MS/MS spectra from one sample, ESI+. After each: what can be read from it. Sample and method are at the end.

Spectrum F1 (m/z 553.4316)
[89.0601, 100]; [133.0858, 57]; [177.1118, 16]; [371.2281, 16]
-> Likely formula C29H60O9 ([M+H]+, ion C29H61O9+). Observed at 7.5 min.
Assigned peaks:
- 89.0601 C4H9O2+
- 371.2281 C16H35O9+
Chance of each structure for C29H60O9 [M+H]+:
- CCCCCCCCCCCC(C)OCCOCCOCCOCCOCCOCCOCCOCCO, p=14%
- CCCCCCCCCCCCCOCCOCCOCCOCCOCCOCCOCCOCCO, p=11%
- something else, p=75%

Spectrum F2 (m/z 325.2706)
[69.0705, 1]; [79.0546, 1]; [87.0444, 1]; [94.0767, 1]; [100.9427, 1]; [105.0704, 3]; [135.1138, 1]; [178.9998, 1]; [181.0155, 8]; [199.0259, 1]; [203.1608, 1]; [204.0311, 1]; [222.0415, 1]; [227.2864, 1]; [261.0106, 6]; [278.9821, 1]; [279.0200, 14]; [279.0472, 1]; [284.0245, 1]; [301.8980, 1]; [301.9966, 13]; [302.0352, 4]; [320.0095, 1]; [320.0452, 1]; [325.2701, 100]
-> By mass alone: 105.0704 C8H9+, 87.0444 C4H7O2+, 79.0546 C6H7+, 69.0705 C5H9+. No formula scored well. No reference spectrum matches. Observed at 7.5 min.

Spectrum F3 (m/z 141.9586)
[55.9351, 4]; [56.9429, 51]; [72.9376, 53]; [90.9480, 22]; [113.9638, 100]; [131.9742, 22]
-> Reads as inorganic or metal-containing ion. Observed at 7.5 min.

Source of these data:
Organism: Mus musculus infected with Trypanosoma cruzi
Mass spectrometer: q-exactive plus
Sample: treatment: Trypanosoma cruzi infection; health: chronic Chagas disease; material: left ventricle, inner wall
Study: chronic-stage Chagas disease - inner vs outer left ventricle (mouse)
Keywords: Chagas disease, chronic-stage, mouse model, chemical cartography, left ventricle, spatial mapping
